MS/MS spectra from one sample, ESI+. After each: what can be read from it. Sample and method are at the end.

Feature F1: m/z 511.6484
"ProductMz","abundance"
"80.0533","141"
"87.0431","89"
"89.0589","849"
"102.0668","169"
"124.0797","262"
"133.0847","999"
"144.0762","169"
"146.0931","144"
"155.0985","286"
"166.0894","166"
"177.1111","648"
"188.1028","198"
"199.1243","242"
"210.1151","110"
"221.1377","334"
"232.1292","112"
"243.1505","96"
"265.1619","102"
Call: Fragments with one fitting formula: 144.0762 C5H10N3O2+, 89.0589 C4H9O2+, 87.0431 C4H7O2+. Often a marker: 89.0589 (polyethylene glycol unit); isomers are possible. Formula: undetermined. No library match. Observed at 235 s.

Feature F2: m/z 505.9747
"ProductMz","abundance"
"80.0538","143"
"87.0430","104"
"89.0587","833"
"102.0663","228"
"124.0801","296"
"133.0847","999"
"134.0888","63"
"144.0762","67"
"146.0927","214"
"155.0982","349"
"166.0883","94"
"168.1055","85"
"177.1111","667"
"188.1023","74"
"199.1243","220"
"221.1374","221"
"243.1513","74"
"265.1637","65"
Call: Fragments with one fitting formula: 89.0587 C4H9O2+, 87.0430 C4H7O2+. Often a marker: 89.0587 (polyethylene glycol unit); isomers are possible. Formula: undetermined. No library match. Observed at 235 s.

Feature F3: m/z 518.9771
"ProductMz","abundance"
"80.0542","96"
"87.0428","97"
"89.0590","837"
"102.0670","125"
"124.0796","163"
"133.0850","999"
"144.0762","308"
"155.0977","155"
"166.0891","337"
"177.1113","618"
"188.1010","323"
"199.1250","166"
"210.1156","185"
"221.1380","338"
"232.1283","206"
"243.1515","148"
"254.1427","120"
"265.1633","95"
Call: Fragments with one fitting formula: 144.0762 C5H10N3O2+, 89.0590 C4H9O2+. Often a marker: 89.0590 (polyethylene glycol unit); isomers are possible. Formula: undetermined. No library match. Observed at 236 s.

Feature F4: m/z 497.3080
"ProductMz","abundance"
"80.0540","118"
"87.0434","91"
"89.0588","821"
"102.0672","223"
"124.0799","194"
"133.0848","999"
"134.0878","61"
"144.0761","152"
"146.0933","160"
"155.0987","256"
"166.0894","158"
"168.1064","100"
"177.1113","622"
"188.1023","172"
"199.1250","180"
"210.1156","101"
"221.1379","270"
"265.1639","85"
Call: Fragments with one fitting formula: 144.0761 C5H10N3O2+, 89.0588 C4H9O2+, 87.0434 C4H7O2+. Often a marker: 89.0588 (polyethylene glycol unit); isomers are possible. Formula: undetermined. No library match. Observed at 234 s.

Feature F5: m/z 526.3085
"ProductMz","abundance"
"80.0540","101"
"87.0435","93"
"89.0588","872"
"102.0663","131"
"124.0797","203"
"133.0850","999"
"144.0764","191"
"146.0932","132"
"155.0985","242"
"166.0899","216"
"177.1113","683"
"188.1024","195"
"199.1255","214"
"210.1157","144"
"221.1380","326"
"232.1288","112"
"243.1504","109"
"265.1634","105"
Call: Fragments with one fitting formula: 89.0588 C4H9O2+, 87.0435 C4H7O2+. Often a marker: 89.0588 (polyethylene glycol unit); isomers are possible. Formula: undetermined. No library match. Observed at 236 s.

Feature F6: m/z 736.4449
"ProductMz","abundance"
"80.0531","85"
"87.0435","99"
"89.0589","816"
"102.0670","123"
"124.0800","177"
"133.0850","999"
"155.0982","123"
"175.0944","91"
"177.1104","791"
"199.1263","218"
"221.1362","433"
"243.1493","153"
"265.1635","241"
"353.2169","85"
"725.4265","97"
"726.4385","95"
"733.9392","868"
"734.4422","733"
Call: Best ion formula, uncertain: C36H66NO14+. This scan alone may not settle the call. Observed at 235 s.

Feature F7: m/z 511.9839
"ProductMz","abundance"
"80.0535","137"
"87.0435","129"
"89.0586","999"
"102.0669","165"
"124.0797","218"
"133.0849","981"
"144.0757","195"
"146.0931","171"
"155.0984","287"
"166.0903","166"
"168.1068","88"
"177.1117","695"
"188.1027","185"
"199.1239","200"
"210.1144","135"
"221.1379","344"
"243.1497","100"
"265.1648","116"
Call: Fragments with one fitting formula: 144.0757 C5H10N3O2+, 89.0586 C4H9O2+, 87.0435 C4H7O2+. Often a marker: 89.0586 (polyethylene glycol unit); isomers are possible. Formula: undetermined. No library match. Observed at 236 s.

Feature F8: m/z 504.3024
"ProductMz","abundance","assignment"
"80.0539","121",""
"87.0432","97","C4H7O2+"
"89.0590","884","C4H9O2+"
"102.0668","144",""
"124.0797","193",""
"133.0851","999","C6H13O3+"
"144.0770","195",""
"146.0936","110",""
"155.0990","213",""
"166.0890","266",""
"177.1114","597",""
"188.1025","178",""
"199.1251","154",""
"210.1158","221",""
"221.1369","214",""
"232.1296","125",""
"243.1506","108",""
"254.1406","102",""
Call: Best ion formula, uncertain: C21H46NO12+. This scan alone may not settle the call. Estimated probability 0.82. Observed at 234 s.

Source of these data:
Organism: Homo sapiens
Acquired on: maXis
Study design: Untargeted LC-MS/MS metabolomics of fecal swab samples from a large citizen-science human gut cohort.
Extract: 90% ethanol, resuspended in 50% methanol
Clinical group: unhealthy (not otherwise specified)
Material: feces
Project: AmericanGut3K dataset
